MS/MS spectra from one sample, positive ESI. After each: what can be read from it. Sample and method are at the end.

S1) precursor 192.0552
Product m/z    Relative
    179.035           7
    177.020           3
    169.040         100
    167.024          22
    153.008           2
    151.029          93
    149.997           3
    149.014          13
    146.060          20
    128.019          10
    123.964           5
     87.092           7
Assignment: Low-mass fragments fit 87.092 C4H11N2+. Formula: undetermined. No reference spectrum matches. Retention time: 147 s.

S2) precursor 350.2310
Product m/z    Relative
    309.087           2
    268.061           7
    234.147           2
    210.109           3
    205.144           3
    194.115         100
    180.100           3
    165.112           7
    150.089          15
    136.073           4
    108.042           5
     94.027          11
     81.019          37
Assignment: C18H33NNaO4+; most likely C18H33NO4 as [M+Na]+. No structure assigned. This scan alone may not settle the call. Confidence 0.87. Retention time: 570 s.
Assigned peaks: 81.019: CH5O4+; 94.027: C3H5NNaO+; 108.042: C4H7NNaO+; 150.089: C7H13NNaO+; 165.112: C7H17O4+; 194.115: C9H17NNaO2+
Ranked candidates for C18H33NO4 [M+Na]+: 9-hydroxy-10-nitrooctadec-12-enal, CCCCCC=CCC(C(O)CCCCCCCC=O)[N+](=O)[O-]: 9%; 10-hydroxy-9-nitrooctadec-12-enal, CCCCCC=CCC(O)C(CCCCCCCC=O)[N+](=O)[O-]: 5%; none of these: 86%

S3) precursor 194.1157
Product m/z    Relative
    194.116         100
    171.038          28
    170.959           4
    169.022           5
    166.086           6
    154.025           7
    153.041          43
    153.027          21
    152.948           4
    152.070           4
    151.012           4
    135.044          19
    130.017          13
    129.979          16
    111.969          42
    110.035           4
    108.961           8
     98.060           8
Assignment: Low-mass fragments fit 98.060 C5H8NO+. Formula: undetermined. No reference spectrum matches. Retention time: 571 s.

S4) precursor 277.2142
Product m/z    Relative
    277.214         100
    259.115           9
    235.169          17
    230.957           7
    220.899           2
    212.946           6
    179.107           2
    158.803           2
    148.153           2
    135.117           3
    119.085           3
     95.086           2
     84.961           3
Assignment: Low-mass fragments fit 95.086 C7H11+. Formula: undetermined. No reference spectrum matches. Retention time: 573 s.

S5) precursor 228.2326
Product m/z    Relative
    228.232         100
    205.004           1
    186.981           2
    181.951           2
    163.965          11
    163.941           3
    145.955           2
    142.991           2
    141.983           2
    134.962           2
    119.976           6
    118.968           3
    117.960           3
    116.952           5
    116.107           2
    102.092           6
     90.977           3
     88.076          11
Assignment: [M+H]+ of C14H29NO; probably Tetradecanamide, CCCCCCCCCCCCCC(N)=O or a near isomer. Retention time: 580 s.

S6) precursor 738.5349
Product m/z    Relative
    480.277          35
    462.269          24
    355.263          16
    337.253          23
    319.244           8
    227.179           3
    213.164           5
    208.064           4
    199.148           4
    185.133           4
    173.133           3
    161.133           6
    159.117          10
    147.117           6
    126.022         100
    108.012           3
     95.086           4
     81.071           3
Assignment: Low-mass fragments fit 161.133 C12H17+, 147.117 C11H15+. Formula: undetermined. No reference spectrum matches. Retention time: 600 s.

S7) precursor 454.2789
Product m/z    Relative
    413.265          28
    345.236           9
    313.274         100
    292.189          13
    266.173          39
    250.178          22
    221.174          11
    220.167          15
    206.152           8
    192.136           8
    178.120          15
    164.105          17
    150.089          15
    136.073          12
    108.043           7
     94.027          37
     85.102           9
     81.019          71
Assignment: Best ion formula, uncertain: C22H41NNaO7+. Confidence 0.59. Retention time: 600 s.
Assigned peaks: 81.019: CH5O4+; 85.102: C6H13+; 94.027: C3H5NNaO+; 108.043: C4H7NNaO+; 136.073: C6H11NNaO+; 150.089: C7H13NNaO+; 164.105: C8H15NNaO+; 178.120: C9H17NNaO+; 192.136: C10H19NNaO+; 206.152: C11H21NNaO+; 220.167: C12H23NNaO+; 250.178: C13H25NNaO2+; 266.173: C13H25NNaO3+; 292.189: C15H27NNaO3+; 313.274: C19H37O3+

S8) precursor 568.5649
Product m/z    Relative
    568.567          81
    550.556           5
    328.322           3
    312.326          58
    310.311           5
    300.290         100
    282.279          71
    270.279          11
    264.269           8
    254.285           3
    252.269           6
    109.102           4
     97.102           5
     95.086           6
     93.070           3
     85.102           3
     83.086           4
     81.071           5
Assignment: Likely the lipid Cer 36:0;O2 (C36H73NO3, [M+H]+). Confidence 0.79. Retention time: 629 s.
Assigned peaks: 81.071: C6H9+; 83.086: C6H11+; 95.086: C7H11+; 97.102: C7H13+; 252.269: C17H34N+; 264.269: C18H34N+; 270.279: C17H36NO+; 282.279: C18H36NO+; 300.290: C18H38NO2+; 310.311: C20H40NO+; 312.326: C20H42NO+; 550.556: C36H72NO2+ (H2O lost); 568.567: C36H74NO3+ precursor

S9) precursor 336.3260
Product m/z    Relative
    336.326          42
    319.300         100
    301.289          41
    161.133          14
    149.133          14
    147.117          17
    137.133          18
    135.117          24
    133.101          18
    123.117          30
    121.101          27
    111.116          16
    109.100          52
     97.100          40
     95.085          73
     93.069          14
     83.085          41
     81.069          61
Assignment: Best ion formula, uncertain: C22H42NO+. This spectrum alone may not be enough to confirm it. Confidence 0.53. Retention time: 641 s.
Assigned peaks: 81.069: C6H9+; 83.085: C6H11+; 93.069: C7H9+; 95.085: C7H11+; 121.101: C9H13+; 123.117: C9H15+; 133.101: C10H13+; 135.117: C10H15+; 137.133: C10H17+; 147.117: C11H15+; 149.133: C11H17+; 161.133: C12H17+; 301.289: C22H37+ (H2O + NH3 lost); 319.300: C22H39O+ (NH3 lost); 336.326: C22H42NO+ precursor

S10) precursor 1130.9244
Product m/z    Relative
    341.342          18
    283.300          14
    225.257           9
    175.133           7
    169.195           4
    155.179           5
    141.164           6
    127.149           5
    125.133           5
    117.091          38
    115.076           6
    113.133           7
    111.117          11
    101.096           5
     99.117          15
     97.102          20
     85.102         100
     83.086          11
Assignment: Low-mass fragments fit 141.164 C10H21+, 117.091 C6H13O2+, 115.076 C6H11O2+, 113.133 C8H17+, 111.117 C8H15+, 99.117 C7H15+, 97.102 C7H13+, 85.102 C6H13+, 83.086 C6H11+. Formula: undetermined. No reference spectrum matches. Retention time: 740 s.

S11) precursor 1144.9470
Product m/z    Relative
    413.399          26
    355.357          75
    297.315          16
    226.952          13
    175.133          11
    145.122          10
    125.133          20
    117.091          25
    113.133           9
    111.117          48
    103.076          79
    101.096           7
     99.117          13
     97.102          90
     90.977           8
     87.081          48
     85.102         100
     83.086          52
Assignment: Low-mass fragments fit 145.122 C8H17O2+, 125.133 C9H17+, 117.091 C6H13O2+, 113.133 C8H17+, 111.117 C8H15+, 103.076 C5H11O2+, 101.096 C6H13O+, 99.117 C7H15+, 97.102 C7H13+, 87.081 C5H11O+, 85.102 C6H13+, 83.086 C6H11+. Formula: undetermined. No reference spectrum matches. Retention time: 792 s.

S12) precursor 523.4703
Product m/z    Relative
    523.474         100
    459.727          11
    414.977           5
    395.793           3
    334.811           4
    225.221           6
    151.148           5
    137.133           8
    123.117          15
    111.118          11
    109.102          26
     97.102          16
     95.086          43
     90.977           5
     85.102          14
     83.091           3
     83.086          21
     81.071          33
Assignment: Best ion formula, uncertain: C33H63O4+. Confidence 0.66. Retention time: 825 s.
Assigned peaks: 81.071: C6H9+; 83.086: C6H11+; 85.102: C6H13+; 95.086: C7H11+; 97.102: C7H13+; 109.102: C8H13+; 111.118: C8H15+; 123.117: C9H15+; 137.133: C10H17+; 151.148: C11H19+; 225.221: C15H29O+; 523.474: C33H63O4+ precursor

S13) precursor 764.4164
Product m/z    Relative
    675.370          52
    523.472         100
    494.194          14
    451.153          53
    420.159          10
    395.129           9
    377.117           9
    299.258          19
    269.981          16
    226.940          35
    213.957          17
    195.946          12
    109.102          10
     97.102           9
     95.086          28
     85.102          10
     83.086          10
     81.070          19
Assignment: Low-mass fragments fit 109.102 C8H13+, 97.102 C7H13+, 95.086 C7H11+, 85.102 C6H13+, 81.070 C6H9+. Formula: undetermined. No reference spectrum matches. Retention time: 825 s.

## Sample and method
Organism or sample type: Mus musculus
Acquired on: Q Exactive
Preparation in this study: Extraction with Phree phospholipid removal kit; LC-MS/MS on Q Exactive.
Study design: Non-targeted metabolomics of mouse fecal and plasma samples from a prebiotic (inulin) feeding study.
Sample: material: plasma; treatment: inulin prebiotic; extract: Phree phospholipid removal kit
Data set: Plasma and Fecal Samples
